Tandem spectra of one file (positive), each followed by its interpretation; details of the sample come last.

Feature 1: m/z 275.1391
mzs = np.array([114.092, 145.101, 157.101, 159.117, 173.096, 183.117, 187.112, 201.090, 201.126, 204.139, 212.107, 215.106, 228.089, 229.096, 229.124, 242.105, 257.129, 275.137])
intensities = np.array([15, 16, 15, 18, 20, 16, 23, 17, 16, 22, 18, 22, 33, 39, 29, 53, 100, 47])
Ion C15H19N2O3+, likely [M+H]+ of C15H18N2O3; structure open. Observed at 4.1 min.
Assigned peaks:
  114.092 C6H12NO+
  145.101 C11H13+
  157.101 C12H13+
  159.117 C12H15+
  173.096 C12H13O+
  183.117 C14H15+ (CH4N2O3 lost)
  187.112 C13H15O+ (C2H4N2O2 lost)
  204.139 C13H18NO+ (C2HNO2 lost)
  212.107 C14H14NO+ (CH5NO2 lost)
  228.089 C13H12N2O2+•
  242.105 C14H14N2O2+•
  257.129 C15H17N2O2+ (H2O lost)
  275.137 C15H19N2O3+ precursor

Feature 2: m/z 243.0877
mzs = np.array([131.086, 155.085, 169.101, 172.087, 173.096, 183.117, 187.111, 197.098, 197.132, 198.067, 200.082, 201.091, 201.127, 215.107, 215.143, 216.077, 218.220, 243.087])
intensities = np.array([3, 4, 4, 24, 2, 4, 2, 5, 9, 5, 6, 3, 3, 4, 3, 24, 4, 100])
[M+H]+ of C12H10N4O2; best candidate, uncertain: lumichrome, Cc1cc2nc3[nH]c(=O)[nH]c(=O)c3nc2cc1C. Likely class: Pteridines and derivatives. Observed at 4.6 min.
Assigned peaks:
  131.086 C10H11+
  172.087 C10H10N3+ (C2HNO2 lost)
  173.096 C10H11N3+•
  198.067 C11H8N3O+ (CH3NO lost)
  200.082 C11H10N3O+ (HNCO lost)
  201.091 C11H11N3O+•
  216.077 C11H10N3O2+ (HCN lost)
  243.087 C12H11N4O2+ precursor
Candidates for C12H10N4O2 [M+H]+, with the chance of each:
  0.65 lumichrome, Cc1cc2nc3[nH]c(=O)[nH]c(=O)c3nc2cc1C
  0.07 8,9-dimethyl-1H-pyrimido[5,4-c]cinnoline-2,4-dione, Cc1cc2nnc3c(=O)[nH]c(=O)[nH]c3c2cc1C
  0.28 something else

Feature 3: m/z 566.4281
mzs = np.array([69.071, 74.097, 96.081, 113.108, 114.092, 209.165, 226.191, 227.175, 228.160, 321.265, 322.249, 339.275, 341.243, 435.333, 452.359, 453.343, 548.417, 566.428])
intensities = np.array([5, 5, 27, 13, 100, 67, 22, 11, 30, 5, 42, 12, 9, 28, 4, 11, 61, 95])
[M+H]+ of C30H55N5O5; best candidate, uncertain: O=C1CCCCCNC(=O)CCCCCNC(=O)CCCCCNC(=O)CCCCCNC(=O)CCCCCN1. Observed at 4.3 min.
Assigned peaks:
  69.071 C5H9+
  74.097 C4H12N+
  96.081 C6H10N+
  113.108 C6H13N2+
  114.092 C6H12NO+
  209.165 C12H21N2O+
  226.191 C12H24N3O+
  227.175 C12H23N2O2+
  228.160 C12H22NO3+
  321.265 C17H37O5+
  322.249 C18H32N3O2+
  435.333 C24H43N4O3+
  548.417 C30H54N5O4+ (H2O lost)
  566.428 C30H56N5O5+ precursor
Candidates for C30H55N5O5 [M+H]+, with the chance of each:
  0.58 O=C1CCCCCNC(=O)CCCCCNC(=O)CCCCCNC(=O)CCCCCNC(=O)CCCCCN1
  0.42 something else

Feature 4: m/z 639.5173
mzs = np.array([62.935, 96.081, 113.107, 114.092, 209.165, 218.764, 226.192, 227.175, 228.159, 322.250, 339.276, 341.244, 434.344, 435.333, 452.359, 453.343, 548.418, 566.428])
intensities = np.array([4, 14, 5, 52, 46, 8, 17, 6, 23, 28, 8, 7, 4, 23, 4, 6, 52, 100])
Low-mass fragments fit 114.092 C6H12NO+, 113.107 C6H13N2+, 96.081 C6H10N+. Observed at 4.3 min.

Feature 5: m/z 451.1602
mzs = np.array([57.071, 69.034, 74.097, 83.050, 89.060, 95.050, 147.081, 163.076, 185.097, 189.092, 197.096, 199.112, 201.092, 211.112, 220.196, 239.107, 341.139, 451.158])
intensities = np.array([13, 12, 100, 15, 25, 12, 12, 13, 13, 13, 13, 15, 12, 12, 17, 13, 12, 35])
Best ion formula, uncertain: C22H27O10+. Observed at 4.6 min.
Assigned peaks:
  57.071 C4H9+
  69.034 C4H5O+
  83.050 C5H7O+
  89.060 C4H9O2+
  95.050 C6H7O+
  147.081 C10H11O+
  163.076 C10H11O2+
  185.097 C13H13O+
  189.092 C12H13O2+
  197.096 C14H13O+
  199.112 C14H15O+
  201.092 C13H13O2+
  211.112 C15H15O+
  239.107 C16H15O2+
  341.139 C20H21O5+
  451.158 C22H27O10+ precursor

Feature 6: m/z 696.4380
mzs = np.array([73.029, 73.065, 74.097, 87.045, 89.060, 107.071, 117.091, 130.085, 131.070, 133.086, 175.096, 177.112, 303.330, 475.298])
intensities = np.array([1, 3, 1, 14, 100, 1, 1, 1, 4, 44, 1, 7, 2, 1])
[M+NH4]+ of C30H62O16, probably HO-PEG15-OH, OCCOCCOCCOCCOCCOCCOCCOCCOCCOCCOCCOCCOCCOCCOCCO. Likely class: Organooxygen compounds. Observed at 4.2 min.
Assigned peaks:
  87.045 C4H7O2+
  89.060 C4H9O2+ (piece *CCOCCO)
  133.086 C6H13O3+ (piece *CCOCCOCCO)
  177.112 C8H17O4+ (piece *CCOCCOCCOCCO)
Candidates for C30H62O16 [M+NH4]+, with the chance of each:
  0.89 HO-PEG15-OH, OCCOCCOCCOCCOCCOCCOCCOCCOCCOCCOCCOCCOCCOCCOCCO
  0.11 something else

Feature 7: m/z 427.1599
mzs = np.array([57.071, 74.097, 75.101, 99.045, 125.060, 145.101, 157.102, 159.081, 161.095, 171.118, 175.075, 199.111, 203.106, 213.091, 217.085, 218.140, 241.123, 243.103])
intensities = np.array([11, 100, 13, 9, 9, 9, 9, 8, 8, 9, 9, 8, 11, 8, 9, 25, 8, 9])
Best ion formula, uncertain: C20H27O10+. Another ion of the same compound would help confirm this. Much of the strong signal is not assigned to this ion. Observed at 4.3 min.

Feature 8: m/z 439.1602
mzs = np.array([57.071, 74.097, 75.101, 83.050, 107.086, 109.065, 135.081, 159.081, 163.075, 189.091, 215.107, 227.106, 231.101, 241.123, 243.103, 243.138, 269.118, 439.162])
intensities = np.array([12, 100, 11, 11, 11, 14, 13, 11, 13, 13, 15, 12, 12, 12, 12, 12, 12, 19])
Best ion formula, uncertain: C21H27O10+. Observed at 4.6 min.
Assigned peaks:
  57.071 C4H9+
  83.050 C5H7O+
  107.086 C8H11+
  109.065 C7H9O+
  135.081 C9H11O+
  159.081 C11H11O+
  163.075 C10H11O2+
  189.091 C12H13O2+
  215.107 C14H15O2+
  241.123 C16H17O2+
  243.103 C15H15O3+
  243.138 C16H19O2+
  269.118 C17H17O3+
  439.162 C21H27O10+ precursor
Candidates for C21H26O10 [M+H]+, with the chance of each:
  0.11 CC(=O)OCC12C(C=C(C)C(=O)C1O)OC1C(OC(C)=O)C(OC(C)=O)C2(C)C12CO2
  0.89 something else

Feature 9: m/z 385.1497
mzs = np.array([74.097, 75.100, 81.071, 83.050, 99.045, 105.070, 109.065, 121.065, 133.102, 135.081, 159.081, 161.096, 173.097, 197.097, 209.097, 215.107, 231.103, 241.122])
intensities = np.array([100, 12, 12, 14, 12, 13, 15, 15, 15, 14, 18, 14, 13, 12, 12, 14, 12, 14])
Best ion formula, uncertain: C18H25O9+. Observed at 4.3 min.
Assigned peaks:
  81.071 C6H9+
  83.050 C5H7O+
  99.045 C5H7O2+
  105.070 C8H9+
  109.065 C7H9O+
  121.065 C8H9O+
  133.102 C10H13+
  135.081 C9H11O+
  159.081 C11H11O+
  161.096 C11H13O+
  173.097 C12H13O+
  197.097 C14H13O+
  209.097 C15H13O+
  215.107 C14H15O2+
  231.103 C14H15O3+

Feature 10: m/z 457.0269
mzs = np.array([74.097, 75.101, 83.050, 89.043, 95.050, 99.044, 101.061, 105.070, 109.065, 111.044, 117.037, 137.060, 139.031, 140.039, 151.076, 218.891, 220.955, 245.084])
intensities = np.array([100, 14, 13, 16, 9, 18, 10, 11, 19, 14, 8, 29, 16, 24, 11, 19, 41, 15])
Low-mass fragments fit 111.044 C6H7O2+, 109.065 C7H9O+, 105.070 C8H9+, 101.061 C5H9O2+, 99.044 C5H7O2+, 95.050 C6H7O+, 83.050 C5H7O+, 74.097 C4H12N+. Observed at 4.5 min.

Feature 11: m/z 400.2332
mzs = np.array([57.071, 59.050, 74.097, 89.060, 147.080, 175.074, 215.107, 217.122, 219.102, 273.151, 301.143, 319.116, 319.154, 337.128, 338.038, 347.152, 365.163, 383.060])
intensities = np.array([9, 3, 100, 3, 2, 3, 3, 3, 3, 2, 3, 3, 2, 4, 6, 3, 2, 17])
Best ion formula, uncertain: C20H34NO7+. Another ion of the same compound would help confirm this. Observed at 4.4 min.
Assigned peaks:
  57.071 C4H9+
  74.097 C4H12N+

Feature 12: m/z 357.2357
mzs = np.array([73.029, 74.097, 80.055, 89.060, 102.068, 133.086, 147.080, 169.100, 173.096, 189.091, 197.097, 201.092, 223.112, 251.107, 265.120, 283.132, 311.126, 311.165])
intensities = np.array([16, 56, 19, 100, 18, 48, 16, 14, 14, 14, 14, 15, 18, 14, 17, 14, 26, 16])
Low-mass fragments fit 133.086 C6H13O3+, 89.060 C4H9O2+, 74.097 C4H12N+, 73.029 C3H5O2+. Observed at 4.2 min.

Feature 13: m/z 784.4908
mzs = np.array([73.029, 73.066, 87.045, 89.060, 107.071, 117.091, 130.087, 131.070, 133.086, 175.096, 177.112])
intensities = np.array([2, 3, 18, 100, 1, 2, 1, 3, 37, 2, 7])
[M+NH4]+ of C34H70O18, probably HO-PEG17-OH, OCCOCCOCCOCCOCCOCCOCCOCCOCCOCCOCCOCCOCCOCCOCCOCCOCCO. Likely class: Organooxygen compounds. Observed at 4.5 min.
Assigned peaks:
  87.045 C4H7O2+
  89.060 C4H9O2+ (piece *CCOCCO)
  133.086 C6H13O3+ (piece *CCOCCOCCO)
  177.112 C8H17O4+ (piece *CCOCCOCCOCCO)
Candidates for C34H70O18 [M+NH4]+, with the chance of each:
  0.87 HO-PEG17-OH, OCCOCCOCCOCCOCCOCCOCCOCCOCCOCCOCCOCCOCCOCCOCCOCCOCCO
  0.13 something else

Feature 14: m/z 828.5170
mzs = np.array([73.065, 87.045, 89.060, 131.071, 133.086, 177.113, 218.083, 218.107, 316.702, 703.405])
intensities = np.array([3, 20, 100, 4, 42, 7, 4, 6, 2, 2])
[M+NH4]+ of C36H74O19; best candidate, uncertain: OCCOCCOCCOCCOCCOCCOCCOCCOCCOCCOCCOCCOCCOCCOCCOCCOCCOCCO. Observed at 4.6 min.
Assigned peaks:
  87.045 C4H7O2+
  89.060 C4H9O2+
  131.071 C6H11O3+
  133.086 C6H13O3+
  177.113 C8H17O4+
Candidates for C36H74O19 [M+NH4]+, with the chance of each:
  0.70 OCCOCCOCCOCCOCCOCCOCCOCCOCCOCCOCCOCCOCCOCCOCCOCCOCCOCCO
  0.30 something else

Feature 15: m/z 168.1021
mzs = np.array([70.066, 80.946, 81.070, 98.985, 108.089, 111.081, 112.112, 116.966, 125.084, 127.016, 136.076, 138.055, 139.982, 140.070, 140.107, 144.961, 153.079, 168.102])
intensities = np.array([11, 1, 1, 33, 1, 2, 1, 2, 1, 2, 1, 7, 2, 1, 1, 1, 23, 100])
The ion is C9H14NO2+. Observed at 4.5 min.
Assigned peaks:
  70.066 C4H8N+ (C5H6O2 lost)
  111.081 C7H11O+ (C2H3NO lost)
  138.055 C7H8NO2+ (C2H6 lost)
  153.079 C8H11NO2+•
  168.102 C9H14NO2+ precursor

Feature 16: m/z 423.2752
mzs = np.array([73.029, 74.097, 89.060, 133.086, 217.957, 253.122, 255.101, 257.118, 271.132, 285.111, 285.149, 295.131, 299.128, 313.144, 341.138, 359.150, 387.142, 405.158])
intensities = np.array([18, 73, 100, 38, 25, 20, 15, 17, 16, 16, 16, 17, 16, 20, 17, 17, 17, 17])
Low-mass fragments fit 133.086 C6H13O3+, 89.060 C4H9O2+, 74.097 C4H12N+, 73.029 C3H5O2+. Observed at 4.6 min.

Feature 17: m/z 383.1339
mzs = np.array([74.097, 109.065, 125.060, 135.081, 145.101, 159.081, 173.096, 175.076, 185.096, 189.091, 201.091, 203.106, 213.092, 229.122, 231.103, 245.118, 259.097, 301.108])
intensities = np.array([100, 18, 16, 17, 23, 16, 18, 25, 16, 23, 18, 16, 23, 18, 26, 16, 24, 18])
Low-mass fragments fit 145.101 C11H13+, 135.081 C9H11O+, 125.060 C7H9O2+, 109.065 C7H9O+, 74.097 C4H12N+. Observed at 4.2 min.

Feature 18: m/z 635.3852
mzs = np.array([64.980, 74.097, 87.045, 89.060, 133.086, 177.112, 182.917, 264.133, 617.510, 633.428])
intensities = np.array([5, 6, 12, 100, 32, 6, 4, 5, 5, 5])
[M+H]+ of C28H58O15, probably HO-PEG14-OH, OCCOCCOCCOCCOCCOCCOCCOCCOCCOCCOCCOCCOCCOCCO. Likely class: Organooxygen compounds. Observed at 4.1 min.
Assigned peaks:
  87.045 C4H7O2+
  89.060 C4H9O2+ (piece *CCOCCO)
  133.086 C6H13O3+ (piece *CCOCCOCCO)
  177.112 C8H17O4+ (piece *CCOCCOCCOCCO)
Candidates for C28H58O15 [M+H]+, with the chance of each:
  0.81 HO-PEG14-OH, OCCOCCOCCOCCOCCOCCOCCOCCOCCOCCOCCOCCOCCOCCO
  0.19 something else

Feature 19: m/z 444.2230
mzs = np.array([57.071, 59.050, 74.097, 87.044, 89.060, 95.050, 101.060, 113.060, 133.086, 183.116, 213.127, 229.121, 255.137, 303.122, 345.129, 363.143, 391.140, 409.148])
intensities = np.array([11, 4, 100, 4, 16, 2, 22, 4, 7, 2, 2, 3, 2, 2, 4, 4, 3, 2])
Low-mass fragments fit 133.086 C6H13O3+, 101.060 C5H9O2+, 89.060 C4H9O2+, 74.097 C4H12N+, 57.071 C4H9+. Observed at 4.4 min.

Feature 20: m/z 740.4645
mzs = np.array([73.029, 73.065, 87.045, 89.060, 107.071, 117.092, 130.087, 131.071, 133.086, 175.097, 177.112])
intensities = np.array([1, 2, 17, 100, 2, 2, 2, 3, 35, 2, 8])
[M+NH4]+ of C32H66O17, probably HO-PEG16-OH, OCCOCCOCCOCCOCCOCCOCCOCCOCCOCCOCCOCCOCCOCCOCCOCCO. Likely class: Organooxygen compounds. Observed at 4.3 min.
Assigned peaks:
  87.045 C4H7O2+
  89.060 C4H9O2+ (piece *CCOCCO)
  133.086 C6H13O3+ (piece *CCOCCOCCO)
  177.112 C8H17O4+ (piece *CCOCCOCCOCCO)
Candidates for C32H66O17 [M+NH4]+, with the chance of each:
  0.84 HO-PEG16-OH, OCCOCCOCCOCCOCCOCCOCCOCCOCCOCCOCCOCCOCCOCCOCCOCCO
  0.16 something else

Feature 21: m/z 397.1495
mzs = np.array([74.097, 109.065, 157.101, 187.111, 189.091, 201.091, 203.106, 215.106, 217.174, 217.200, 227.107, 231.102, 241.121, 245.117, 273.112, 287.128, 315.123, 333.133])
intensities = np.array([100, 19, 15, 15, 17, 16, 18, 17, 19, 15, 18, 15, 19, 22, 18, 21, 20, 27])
Ion C19H25O9+, likely [M+H]+ of C19H24O9; structure open. Observed at 4.2 min.
Assigned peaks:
  109.065 C7H9O+
  157.101 C12H13+
  189.091 C12H13O2+
  201.091 C13H13O2+
  215.106 C14H15O2+
  227.107 C15H15O2+
  231.102 C14H15O3+
  245.117 C15H17O3+
  273.112 C16H17O4+
  315.123 C18H19O5+ (CH6O4 lost)

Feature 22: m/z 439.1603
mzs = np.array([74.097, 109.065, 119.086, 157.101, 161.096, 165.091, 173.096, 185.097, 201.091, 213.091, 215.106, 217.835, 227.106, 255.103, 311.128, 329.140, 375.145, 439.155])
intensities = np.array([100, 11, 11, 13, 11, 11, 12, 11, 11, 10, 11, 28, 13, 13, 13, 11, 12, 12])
Best ion formula, uncertain: C21H27O10+. Observed at 4.2 min.

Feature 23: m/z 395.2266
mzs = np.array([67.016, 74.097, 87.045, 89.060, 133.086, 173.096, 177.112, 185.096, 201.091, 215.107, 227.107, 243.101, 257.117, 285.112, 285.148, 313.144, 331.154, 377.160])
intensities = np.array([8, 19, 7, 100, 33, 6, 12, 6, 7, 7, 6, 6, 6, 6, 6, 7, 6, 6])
Low-mass fragments fit 133.086 C6H13O3+, 89.060 C4H9O2+, 87.045 C4H7O2+, 74.097 C4H12N+. Observed at 4.4 min.

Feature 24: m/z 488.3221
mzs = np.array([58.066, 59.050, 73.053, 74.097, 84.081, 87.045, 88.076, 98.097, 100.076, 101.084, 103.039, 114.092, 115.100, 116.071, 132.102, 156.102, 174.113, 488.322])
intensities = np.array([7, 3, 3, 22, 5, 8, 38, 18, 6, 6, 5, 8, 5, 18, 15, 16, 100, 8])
Best ion formula, uncertain: C25H46NO8+. Observed at 4.3 min.
Assigned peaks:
  58.066 C3H8N+
  74.097 C4H12N+
  84.081 C5H10N+
  87.045 C4H7O2+
  88.076 C4H10NO+
  98.097 C6H12N+
  100.076 C5H10NO+
  103.039 C4H7O3+
  114.092 C6H12NO+
  116.071 C5H10NO2+
  132.102 C6H14NO2+
  156.102 C8H14NO2+
  174.113 C8H16NO3+
  488.322 C25H46NO8+ precursor

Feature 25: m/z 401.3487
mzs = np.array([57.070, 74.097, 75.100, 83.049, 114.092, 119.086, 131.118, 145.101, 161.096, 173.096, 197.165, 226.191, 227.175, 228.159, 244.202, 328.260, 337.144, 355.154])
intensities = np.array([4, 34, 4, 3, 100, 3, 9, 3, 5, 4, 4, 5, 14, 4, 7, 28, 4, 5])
Low-mass fragments fit 131.118 C6H15N2O+, 114.092 C6H12NO+, 74.097 C4H12N+. Tentative formulas, best first: C21H45N4O3+ (65% of fragment height). Observed at 4.1 min.

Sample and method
Source given for the study: environmental samples
MS platform: Q Exactive HF
Preparation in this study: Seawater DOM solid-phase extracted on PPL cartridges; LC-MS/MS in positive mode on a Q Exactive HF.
Sample: method: LC-MS/MS positive mode, Q Exactive HF; extract: PPL solid-phase extraction; setting: incubation experiment E3; material: seawater dissolved organic matter
Dataset: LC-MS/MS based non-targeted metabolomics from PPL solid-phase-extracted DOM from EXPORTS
Keywords: DOM, LC-MS/MS
MassIVE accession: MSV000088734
